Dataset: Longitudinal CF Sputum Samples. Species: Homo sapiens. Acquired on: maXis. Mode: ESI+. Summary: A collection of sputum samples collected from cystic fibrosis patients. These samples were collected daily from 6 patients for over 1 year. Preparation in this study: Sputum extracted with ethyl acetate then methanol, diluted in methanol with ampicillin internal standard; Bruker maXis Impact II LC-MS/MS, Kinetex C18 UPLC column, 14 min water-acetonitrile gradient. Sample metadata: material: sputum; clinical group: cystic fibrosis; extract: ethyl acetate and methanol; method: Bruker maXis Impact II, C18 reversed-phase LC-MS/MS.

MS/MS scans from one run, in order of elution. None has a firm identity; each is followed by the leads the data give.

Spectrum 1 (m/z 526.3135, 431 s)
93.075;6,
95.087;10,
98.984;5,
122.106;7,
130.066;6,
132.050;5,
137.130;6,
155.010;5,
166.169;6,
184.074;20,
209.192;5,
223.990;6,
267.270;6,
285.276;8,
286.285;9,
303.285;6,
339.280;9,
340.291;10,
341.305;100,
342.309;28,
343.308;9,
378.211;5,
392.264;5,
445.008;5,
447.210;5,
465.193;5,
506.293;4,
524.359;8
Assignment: Tentatively the lipid LPS 18:0 (C24H48NO9P, [M+H]+). (p = 0.56)

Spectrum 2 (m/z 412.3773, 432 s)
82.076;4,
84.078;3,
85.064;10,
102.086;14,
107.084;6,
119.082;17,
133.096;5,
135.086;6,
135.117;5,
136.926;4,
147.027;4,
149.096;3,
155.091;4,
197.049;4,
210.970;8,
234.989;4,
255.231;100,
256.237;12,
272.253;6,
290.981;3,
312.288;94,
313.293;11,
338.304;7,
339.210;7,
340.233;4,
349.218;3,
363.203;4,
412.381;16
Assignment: Tentative composition C25H50NO3+. This scan alone may not settle the call. (p = 0.84)

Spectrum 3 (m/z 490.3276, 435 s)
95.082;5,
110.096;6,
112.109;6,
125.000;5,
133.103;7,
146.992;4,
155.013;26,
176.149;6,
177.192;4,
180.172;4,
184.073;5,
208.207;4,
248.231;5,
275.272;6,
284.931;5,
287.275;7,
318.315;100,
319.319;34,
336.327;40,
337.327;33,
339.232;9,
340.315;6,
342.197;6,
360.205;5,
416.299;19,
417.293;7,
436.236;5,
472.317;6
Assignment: Tentatively the lipid LPE O-20:3 (C25H48NO6P, [M+H]+). This scan alone may not settle the call. (p = 0.69)

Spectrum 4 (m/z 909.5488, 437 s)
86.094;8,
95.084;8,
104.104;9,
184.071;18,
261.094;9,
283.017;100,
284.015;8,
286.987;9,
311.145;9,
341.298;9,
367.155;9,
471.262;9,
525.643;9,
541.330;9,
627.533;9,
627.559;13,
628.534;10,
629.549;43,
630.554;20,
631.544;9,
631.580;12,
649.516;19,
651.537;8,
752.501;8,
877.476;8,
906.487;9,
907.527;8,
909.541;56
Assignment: Tentatively the lipid PI 38:4 (C47H83O13P, [M+Na]+). This scan alone may not settle the call. (p = 0.69)

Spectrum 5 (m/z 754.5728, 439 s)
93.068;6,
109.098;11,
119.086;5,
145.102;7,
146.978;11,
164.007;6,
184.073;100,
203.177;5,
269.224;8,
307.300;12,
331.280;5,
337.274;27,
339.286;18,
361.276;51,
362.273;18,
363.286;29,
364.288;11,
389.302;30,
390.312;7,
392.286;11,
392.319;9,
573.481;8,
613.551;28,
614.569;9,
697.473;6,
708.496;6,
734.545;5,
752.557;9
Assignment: Mass differences fit C2H8NO4P to 613.551. Tentative composition C43H81NO7P+. Class: Glycerophospholipids. (p = 0.72)

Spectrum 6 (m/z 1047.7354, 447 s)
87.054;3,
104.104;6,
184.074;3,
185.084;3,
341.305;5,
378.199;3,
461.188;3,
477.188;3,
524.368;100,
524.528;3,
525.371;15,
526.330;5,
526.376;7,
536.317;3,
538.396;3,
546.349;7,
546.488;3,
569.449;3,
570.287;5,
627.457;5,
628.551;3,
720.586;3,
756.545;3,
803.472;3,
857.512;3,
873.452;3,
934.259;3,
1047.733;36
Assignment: Composition C52H109N2O14P2+; not identified further. Much of the strong signal is not assigned to this ion.

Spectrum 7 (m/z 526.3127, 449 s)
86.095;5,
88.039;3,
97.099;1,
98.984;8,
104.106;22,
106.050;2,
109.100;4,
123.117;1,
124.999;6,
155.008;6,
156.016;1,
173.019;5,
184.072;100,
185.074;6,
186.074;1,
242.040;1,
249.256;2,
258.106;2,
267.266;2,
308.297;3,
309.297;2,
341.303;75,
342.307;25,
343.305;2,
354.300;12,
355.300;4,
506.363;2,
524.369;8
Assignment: Assigned ions: 354.300 C21H40NO3+, 341.303 C21H41O3+, 104.106 C5H14NO+, 98.984 H4O4P+. Tentatively the lipid LPS 18:0 (C24H48NO9P, [M+H]+). (p = 0.58)

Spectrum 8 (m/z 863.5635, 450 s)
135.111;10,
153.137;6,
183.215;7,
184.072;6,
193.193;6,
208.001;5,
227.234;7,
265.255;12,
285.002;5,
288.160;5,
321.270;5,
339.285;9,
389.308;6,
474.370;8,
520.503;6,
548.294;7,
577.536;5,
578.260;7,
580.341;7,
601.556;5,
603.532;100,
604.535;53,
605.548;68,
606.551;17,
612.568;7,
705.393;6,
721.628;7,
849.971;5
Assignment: Ion C45H84O13P+, likely [M+H]+ of C45H83O13P; structure open. Class: Glycerophospholipids. (p = 0.83)

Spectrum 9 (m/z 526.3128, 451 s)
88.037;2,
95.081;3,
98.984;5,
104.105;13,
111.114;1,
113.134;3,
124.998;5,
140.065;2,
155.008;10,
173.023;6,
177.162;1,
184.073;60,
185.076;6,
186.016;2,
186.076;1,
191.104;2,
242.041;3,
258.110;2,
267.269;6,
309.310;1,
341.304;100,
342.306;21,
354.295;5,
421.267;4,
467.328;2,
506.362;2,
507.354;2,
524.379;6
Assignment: Fragment formulas: 341.304 C21H41O3+, 124.998 C2H6O4P+, 98.984 H4O4P+. Tentatively the lipid LPS 18:0 (C24H48NO9P, [M+H]+). (p = 0.56)

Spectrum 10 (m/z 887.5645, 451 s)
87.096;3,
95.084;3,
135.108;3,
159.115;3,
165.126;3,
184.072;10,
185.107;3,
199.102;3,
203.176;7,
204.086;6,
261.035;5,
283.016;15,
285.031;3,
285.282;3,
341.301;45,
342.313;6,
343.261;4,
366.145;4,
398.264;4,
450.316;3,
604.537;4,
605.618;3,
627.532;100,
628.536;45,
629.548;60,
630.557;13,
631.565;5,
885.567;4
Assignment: Assigned ions: 629.548 C41H73O4+, 627.532 C41H71O4+. Tentatively the lipid PI 38:4 (C47H83O13P, [M+H]+). (p = 0.52)

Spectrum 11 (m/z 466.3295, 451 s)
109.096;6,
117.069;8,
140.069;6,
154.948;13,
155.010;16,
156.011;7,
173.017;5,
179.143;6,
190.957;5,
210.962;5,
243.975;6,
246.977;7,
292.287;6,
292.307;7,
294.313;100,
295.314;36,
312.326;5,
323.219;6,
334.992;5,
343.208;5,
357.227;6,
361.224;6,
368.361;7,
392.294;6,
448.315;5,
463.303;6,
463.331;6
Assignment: Likely the lipid LPE O-18:1 (C23H48NO6P, [M+H]+). (p = 0.75)

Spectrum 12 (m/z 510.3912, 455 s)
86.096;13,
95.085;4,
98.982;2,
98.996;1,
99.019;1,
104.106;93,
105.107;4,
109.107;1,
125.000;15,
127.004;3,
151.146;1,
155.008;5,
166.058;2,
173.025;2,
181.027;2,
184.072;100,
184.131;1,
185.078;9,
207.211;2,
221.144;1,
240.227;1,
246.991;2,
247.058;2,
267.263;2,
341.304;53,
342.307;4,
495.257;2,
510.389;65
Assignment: Likely the lipid LPC O-18:0 (C26H56NO6P, [M+H]+). (p = 0.74)

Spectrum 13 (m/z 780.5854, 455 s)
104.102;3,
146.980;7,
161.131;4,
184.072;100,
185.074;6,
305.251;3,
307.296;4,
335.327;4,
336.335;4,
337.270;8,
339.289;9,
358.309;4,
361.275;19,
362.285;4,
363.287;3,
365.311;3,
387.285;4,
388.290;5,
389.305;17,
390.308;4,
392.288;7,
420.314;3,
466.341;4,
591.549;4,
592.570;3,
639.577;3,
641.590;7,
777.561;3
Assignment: Tentative composition C45H83NO7P+.

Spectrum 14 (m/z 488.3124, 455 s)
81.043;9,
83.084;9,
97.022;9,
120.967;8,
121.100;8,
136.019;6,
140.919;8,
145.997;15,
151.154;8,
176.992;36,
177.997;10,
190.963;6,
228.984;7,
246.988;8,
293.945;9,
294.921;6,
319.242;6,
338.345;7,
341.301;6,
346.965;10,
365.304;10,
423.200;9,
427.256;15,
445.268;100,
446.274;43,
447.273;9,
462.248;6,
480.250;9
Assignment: Tentatively the lipid LPE O-18:1 (C23H48NO6P, [M+Na]+). (p = 0.58)

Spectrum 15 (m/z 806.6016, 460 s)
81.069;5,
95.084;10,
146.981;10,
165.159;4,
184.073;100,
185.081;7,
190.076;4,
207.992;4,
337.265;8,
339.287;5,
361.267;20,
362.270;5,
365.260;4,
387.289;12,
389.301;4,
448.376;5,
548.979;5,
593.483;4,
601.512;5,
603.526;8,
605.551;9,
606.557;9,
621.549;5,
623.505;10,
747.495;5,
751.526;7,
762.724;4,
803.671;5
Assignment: Assigned ions: 448.376 C28H50NO3+, 387.289 C25H39O3+, 339.287 C21H39O3+, 185.081 C9H13O4+. Tentative composition C47H85NO7P+.
